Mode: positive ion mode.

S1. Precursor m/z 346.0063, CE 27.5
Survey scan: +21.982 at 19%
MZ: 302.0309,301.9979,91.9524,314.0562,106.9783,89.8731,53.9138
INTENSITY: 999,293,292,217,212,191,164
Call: Likely inorganic or metal-containing ion. This scan alone may not settle the call. Elutes at 2.0 min.

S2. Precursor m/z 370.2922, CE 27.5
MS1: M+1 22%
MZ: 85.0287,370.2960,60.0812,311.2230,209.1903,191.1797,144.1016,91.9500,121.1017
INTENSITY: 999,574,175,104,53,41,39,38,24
ann: C4H5O2+,C21H40NO4+ precursor,C3H10N+,C18H31O4+,C14H25O+,C14H23+,-,-,-
Call: Ion C21H40NO4+, likely [M]+ of C21H40NO4; structure open. Class: Fatty Acyls. Elutes at 2.0 min.

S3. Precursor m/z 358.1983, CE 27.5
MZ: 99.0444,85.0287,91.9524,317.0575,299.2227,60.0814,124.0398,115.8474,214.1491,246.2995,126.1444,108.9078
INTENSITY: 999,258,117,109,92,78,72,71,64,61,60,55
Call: By mass alone: 85.0287 C4H5O2+, 60.0814 C3H10N+. Possible markers: 85.0287 (the acylcarnitine marker). No formula scored well. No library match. Elutes at 1.8 min.

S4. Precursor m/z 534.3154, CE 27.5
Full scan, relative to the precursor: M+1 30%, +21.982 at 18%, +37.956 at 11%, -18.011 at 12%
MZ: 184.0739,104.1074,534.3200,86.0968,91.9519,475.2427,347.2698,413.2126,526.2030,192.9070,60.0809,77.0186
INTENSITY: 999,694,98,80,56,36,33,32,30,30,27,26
ann: C5H15NO4P+,C5H14NO+,C26H49NO8P+ precursor,C5H12N+,-,-,-,-,-,-,-,-
Call: Likely the lipid PC 18:2 (C26H48NO8P, [M+H]+). This scan alone may not settle the call. Elutes at 1.9 min.

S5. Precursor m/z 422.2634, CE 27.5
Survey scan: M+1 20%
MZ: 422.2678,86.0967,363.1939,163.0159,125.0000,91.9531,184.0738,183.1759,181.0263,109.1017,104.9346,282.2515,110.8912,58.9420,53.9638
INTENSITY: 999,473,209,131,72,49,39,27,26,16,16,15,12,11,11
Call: By mass alone: 86.0967 C5H12N+. Ranked ion formulas (unconfirmed): C20H41NO6P+ 0.22. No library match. Elutes at 1.9 min.

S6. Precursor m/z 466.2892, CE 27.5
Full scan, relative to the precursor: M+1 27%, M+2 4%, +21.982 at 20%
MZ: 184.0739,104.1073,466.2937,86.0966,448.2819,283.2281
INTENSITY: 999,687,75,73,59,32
ann: C5H15NO4P+,C5H14NO+,C22H45NO7P+ precursor,C5H12N+,C22H43NO6P+,-
Call: Ion C22H45NO7P+, likely [M+H]+ of C22H44NO7P; structure open. Class: Glycerophospholipids. Elutes at 2.0 min.

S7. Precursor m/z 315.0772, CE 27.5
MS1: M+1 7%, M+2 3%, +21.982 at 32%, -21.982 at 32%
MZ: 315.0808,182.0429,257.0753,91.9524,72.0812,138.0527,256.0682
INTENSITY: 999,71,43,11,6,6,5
ann: C10H16N2NaO8+ precursor,C6H9NNaO4+,C8H14N2NaO6+,-,C4H10N+,C5H9NNaO2+,-
Call: [M+Na]+ of C10H16N2O8, probably EDTA, O=C(O)CN(CCN(CC(=O)O)CC(=O)O)CC(=O)O. Elutes at 1.9 min.
Ranked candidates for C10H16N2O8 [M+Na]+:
EDTA, O=C(O)CN(CCN(CC(=O)O)CC(=O)O)CC(=O)O: 0.72
something else: 0.28

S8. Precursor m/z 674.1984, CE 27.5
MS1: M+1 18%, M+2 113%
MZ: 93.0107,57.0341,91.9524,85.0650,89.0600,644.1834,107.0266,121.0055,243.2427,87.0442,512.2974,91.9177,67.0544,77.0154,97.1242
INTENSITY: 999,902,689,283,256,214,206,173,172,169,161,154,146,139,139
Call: By mass alone: 89.0600 C4H9O2+, 87.0442 C4H7O2+, 67.0544 C5H7+, 57.0341 C3H5O+. Possible markers: 89.0600 (polyethylene glycol unit). No formula scored well. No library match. Elutes at 1.9 min.

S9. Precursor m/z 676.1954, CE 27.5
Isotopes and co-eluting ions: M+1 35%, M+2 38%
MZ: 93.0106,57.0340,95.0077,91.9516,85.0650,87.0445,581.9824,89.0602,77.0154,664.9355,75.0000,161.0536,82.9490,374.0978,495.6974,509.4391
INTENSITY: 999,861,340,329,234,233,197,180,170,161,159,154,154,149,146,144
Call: By mass alone: 89.0602 C4H9O2+, 87.0445 C4H7O2+, 57.0340 C3H5O+. Possible markers: 89.0602 (polyethylene glycol unit). No formula scored well. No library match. Elutes at 1.9 min.

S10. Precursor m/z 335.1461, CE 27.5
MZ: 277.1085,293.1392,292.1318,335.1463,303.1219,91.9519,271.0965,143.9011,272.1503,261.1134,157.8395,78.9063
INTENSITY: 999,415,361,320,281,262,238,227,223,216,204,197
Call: Mass differences fit CH4O to 303.1219. No formula scored well. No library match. Elutes at 1.7 min.

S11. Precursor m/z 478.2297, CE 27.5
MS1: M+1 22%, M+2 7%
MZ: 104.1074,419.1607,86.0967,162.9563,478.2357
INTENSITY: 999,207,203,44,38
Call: Mass differences fit C3H9N to 419.1607. By mass alone: 104.1074 C5H14NO+, 86.0967 C5H12N+. Possible markers: 104.1074 (choline), 86.0967 (leucine or isoleucine immonium). No formula scored well. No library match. Elutes at 1.8 min.

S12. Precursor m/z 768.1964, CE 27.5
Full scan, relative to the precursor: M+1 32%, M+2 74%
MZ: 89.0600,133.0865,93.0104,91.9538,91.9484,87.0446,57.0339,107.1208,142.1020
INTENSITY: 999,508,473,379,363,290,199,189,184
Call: By mass alone: 89.0600 C4H9O2+, 87.0446 C4H7O2+, 57.0339 C3H5O+. Possible markers: 89.0600 (polyethylene glycol unit). No formula scored well. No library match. Elutes at 2.1 min.

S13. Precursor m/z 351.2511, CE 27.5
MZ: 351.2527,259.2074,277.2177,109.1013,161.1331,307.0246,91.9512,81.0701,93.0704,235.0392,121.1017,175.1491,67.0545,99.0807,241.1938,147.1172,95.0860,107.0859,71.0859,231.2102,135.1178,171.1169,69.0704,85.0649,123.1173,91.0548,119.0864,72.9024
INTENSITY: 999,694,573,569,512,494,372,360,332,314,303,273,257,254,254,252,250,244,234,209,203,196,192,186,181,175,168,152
ann: C21H35O4+ precursor,C18H27O+,C18H29O2+,C8H13+,C12H17+,-,-,C6H9+,C7H9+,-,C9H13+,C13H19+,C5H7+,C6H11O+,C18H25+,C11H15+,C7H11+,C8H11+,C5H11+,C17H27+,C10H15+,C13H15+,C5H9+,C5H9O+,C9H15+,C7H7+,C9H11+,-
Call: A weak lead: MG 18:4, C21H34O4, [M+H]+. Elutes at 1.8 min.

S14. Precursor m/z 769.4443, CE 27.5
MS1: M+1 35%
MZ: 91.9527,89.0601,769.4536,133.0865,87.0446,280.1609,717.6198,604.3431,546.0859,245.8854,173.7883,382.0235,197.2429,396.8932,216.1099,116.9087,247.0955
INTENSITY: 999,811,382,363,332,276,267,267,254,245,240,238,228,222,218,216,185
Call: By mass alone: 89.0601 C4H9O2+, 87.0446 C4H7O2+. Possible markers: 89.0601 (polyethylene glycol unit). No formula scored well. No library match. Elutes at 1.8 min.

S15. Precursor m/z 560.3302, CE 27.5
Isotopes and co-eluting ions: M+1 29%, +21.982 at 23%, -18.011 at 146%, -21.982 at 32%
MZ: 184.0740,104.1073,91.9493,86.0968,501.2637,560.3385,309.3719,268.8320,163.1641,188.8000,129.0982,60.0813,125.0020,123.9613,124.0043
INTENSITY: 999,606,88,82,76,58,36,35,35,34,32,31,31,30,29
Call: By mass alone: 104.1073 C5H14NO+, 86.0968 C5H12N+. Possible markers: 104.1073 (choline). No formula scored well. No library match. Elutes at 2.0 min.

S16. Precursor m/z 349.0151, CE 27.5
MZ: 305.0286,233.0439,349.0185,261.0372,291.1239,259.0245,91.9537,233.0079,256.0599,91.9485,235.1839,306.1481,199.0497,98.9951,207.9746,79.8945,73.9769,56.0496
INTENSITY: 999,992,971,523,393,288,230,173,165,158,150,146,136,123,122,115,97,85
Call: Mass differences fit CO2 to 305.0286. By mass alone: 56.0496 C3H6N+. No formula scored well. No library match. Elutes at 1.7 min.

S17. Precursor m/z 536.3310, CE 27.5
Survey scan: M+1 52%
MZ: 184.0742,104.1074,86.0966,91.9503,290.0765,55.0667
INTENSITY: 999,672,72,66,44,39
ann: C5H15NO4P+,C5H14NO+,C5H12N+,-,-,-
Call: A weak lead: LPC 18:2;O, C26H50NO8P, [M+H]+. Elutes at 1.7 min.

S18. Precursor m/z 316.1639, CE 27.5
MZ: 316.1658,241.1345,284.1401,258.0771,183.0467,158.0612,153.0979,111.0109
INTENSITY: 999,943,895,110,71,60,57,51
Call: Mass differences fit CH4O to 284.1401, C2H5NO2 to 241.1345. No formula scored well. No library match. Elutes at 1.8 min.

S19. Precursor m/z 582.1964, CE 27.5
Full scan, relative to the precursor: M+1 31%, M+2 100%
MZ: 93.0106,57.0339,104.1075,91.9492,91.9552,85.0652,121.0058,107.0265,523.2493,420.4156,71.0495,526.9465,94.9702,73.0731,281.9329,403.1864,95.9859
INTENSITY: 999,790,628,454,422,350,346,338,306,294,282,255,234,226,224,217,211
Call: By mass alone: 104.1075 C5H14NO+, 57.0339 C3H5O+. Possible markers: 104.1075 (choline). No formula scored well. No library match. Elutes at 1.7 min.

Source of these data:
Species: Mus musculus
MS platform: Thermo Q Exactive Orbitrap
Treatment: vehicle
Material: blood plasma
Medium: linoleic acid-enriched diet
This injection: chromatography: Reversed phase; Thermo Acclaim C30 (150 x 2.1mm,3um); sample source: Plasma; diet: LA
Dataset: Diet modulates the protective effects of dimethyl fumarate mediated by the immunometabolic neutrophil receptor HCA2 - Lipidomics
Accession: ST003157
